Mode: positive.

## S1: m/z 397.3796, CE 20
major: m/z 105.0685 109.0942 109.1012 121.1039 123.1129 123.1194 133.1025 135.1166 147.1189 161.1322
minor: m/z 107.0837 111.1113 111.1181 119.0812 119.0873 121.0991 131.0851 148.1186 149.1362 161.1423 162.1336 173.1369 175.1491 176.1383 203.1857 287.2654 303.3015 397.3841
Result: Ion formula probably C29H49+. Possibly formed in the source. RT 535 s.

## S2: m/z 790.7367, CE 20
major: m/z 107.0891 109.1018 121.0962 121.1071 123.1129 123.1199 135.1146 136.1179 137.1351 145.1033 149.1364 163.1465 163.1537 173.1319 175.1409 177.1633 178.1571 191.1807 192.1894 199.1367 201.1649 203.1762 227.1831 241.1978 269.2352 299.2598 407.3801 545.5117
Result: Low-mass fragments fit 109.1018 C8H13+. Formula: undetermined. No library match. RT 536 s.

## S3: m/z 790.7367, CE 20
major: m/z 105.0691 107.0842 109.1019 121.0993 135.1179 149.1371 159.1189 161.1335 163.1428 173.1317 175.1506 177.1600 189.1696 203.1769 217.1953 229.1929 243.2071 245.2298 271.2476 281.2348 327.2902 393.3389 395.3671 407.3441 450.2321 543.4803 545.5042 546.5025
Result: Low-mass fragments fit 161.1335 C12H17+, 109.1019 C8H13+. Formula: undetermined. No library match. RT 536 s.

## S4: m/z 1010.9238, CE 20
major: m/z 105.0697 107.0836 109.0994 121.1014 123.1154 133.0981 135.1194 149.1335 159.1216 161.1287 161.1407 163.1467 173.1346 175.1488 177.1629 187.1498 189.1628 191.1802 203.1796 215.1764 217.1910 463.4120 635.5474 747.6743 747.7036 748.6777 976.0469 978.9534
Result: Low-mass fragments fit 161.1407 C6H17N4O+, 105.0697 C8H9+. Formula: undetermined. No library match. RT 537 s.

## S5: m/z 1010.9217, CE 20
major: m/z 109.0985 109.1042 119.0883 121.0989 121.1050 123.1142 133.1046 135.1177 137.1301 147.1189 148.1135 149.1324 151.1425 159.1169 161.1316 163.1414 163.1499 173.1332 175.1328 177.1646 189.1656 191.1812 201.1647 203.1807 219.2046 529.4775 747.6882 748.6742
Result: Low-mass fragments fit 173.1332 C13H17+, 159.1169 C12H15+. Formula: undetermined. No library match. RT 538 s.

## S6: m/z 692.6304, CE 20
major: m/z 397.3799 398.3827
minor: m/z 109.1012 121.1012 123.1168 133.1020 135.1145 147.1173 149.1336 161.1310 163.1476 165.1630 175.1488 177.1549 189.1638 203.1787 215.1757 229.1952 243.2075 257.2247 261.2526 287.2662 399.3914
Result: The ion is C47H82NO2+. A better scan would help confirm this. RT 539 s.

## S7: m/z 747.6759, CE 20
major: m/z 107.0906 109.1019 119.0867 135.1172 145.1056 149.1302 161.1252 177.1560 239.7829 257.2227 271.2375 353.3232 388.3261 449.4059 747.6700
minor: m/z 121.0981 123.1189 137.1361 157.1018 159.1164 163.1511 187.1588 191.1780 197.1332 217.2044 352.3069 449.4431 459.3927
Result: Low-mass fragments fit 159.1164 C12H15+, 157.1018 C12H13+, 119.0867 C9H11+, 109.1019 C8H13+. Formula: undetermined. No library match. RT 539 s.

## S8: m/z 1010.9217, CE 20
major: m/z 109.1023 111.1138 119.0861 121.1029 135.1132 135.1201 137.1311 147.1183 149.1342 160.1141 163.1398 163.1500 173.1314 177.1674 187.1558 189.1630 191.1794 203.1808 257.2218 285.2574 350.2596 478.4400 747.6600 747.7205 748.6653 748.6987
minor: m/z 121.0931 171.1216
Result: Low-mass fragments fit 119.0861 C9H11+, 109.1023 C8H13+. Formula: undetermined. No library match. RT 539 s.

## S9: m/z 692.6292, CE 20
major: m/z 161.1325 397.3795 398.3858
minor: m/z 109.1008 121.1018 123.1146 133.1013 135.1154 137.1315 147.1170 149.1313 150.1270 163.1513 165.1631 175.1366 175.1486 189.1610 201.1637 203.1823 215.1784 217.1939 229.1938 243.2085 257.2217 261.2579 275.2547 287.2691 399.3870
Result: The ion is C47H82NO2+. A better scan would help confirm this. RT 540 s.

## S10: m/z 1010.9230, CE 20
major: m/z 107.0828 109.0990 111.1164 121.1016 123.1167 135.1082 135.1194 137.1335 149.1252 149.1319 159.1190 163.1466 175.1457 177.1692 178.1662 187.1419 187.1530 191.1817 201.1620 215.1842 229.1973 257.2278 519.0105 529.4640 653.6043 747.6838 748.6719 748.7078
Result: Low-mass fragments fit 137.1335 C10H17+, 111.1164 C8H15+. Formula: undetermined. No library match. RT 540 s.

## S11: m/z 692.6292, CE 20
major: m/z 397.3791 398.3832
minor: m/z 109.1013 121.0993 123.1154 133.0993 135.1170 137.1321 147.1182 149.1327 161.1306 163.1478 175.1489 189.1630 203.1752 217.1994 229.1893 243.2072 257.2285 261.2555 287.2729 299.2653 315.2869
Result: The ion is C47H82NO2+. A better scan would help confirm this. RT 540 s.

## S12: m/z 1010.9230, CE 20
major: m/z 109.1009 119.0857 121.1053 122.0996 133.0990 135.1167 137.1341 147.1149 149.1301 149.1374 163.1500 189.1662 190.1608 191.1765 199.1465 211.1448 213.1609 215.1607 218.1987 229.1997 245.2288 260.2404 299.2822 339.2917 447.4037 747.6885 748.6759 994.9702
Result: Low-mass fragments fit 119.0857 C9H11+, 109.1009 C8H13+. Formula: undetermined. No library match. RT 541 s.

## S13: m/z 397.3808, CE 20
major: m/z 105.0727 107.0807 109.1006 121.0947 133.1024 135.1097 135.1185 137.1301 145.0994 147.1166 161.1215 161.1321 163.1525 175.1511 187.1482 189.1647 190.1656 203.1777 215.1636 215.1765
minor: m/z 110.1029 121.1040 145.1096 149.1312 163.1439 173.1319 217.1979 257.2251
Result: Ion formula probably C29H49+. Possibly formed in the source. Much of the strong signal is not assigned to this ion. RT 541 s.

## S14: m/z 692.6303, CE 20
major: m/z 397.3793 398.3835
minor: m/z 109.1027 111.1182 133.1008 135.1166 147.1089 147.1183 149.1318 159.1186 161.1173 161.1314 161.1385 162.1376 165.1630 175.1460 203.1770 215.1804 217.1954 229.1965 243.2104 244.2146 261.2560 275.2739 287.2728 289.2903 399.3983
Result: The ion is C47H82NO2+. A better scan would help confirm this. RT 541 s.

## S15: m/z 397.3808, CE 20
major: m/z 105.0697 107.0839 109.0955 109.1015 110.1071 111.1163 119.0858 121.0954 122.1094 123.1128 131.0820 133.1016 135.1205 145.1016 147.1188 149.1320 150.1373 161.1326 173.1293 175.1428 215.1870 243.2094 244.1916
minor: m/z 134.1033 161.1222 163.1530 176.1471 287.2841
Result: Ion formula probably C29H49+. Possibly formed in the source. Much of the strong signal is not assigned to this ion. RT 541 s.

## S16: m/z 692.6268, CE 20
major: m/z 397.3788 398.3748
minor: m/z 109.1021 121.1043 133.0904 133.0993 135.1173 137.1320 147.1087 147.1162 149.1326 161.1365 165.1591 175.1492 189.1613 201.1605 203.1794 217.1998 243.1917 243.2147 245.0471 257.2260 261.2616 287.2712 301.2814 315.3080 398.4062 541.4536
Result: The ion is C47H82NO2+. A better scan would help confirm this. Much of the strong signal is not assigned to this ion. RT 543 s.

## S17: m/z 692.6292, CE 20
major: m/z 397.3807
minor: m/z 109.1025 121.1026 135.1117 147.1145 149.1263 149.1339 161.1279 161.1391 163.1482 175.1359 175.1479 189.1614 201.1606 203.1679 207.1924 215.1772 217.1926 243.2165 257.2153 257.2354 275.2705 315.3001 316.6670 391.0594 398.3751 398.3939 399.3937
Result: [M+NH4]+ of C47H78O2; a weak lead is SE 29:1/18:3, CCC=CCC=CCC=CCCCCCCCC(=O)OC1CCC2(C)C(=CCC3C2CCC2(C)C(C(C)CCC(CC)C(C)C)CCC32)C1 or something close to it. Class: Steroids and steroid derivatives. A better scan would help confirm this. Confidence 0.69. RT 544 s.
Annotated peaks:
m/z 397.3807 C29H49+
Chance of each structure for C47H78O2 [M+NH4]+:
SE 29:1/18:3, CCC=CCC=CCC=CCCCCCCCC(=O)OC1CCC2(C)C(=CCC3C2CCC2(C)C(C(C)CCC(CC)C(C)C)CCC32)C1, p=30%
CCCCCC=CCC=CCC=CCCCCC(=O)OC1CCC2(C)C(=CCC3C2CCC2(C)C(C(C)CCC(CC)C(C)C)CCC32)C1, p=14%
CCC=CCC=CCC=CCCCCCCCCC(=O)OC1CCC2(C)C(=CCC3C2CCC2(C)C(C(C)CCC(C)C(C)C)CCC32)C1, p=6%
not listed, p=50%

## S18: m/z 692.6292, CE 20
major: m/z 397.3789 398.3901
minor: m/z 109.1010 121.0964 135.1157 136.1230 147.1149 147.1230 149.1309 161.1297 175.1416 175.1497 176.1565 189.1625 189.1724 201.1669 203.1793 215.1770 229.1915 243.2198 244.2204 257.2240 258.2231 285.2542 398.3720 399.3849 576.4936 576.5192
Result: The ion is C47H82NO2+. A better scan would help confirm this. RT 544 s.

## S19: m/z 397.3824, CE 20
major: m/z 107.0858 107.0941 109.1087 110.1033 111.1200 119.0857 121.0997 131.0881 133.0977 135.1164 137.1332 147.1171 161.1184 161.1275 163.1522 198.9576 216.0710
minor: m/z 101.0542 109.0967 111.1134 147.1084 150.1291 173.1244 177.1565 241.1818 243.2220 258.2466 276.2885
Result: The ion is C29H49+. A better scan would help confirm this. Much of the strong signal is not assigned to this ion. RT 544 s.

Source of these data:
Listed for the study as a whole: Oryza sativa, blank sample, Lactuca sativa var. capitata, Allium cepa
MS platform: Waters Xevo G2 Q-Tof
This injection: tissue: leaf; organism: Laurus nobilis
Data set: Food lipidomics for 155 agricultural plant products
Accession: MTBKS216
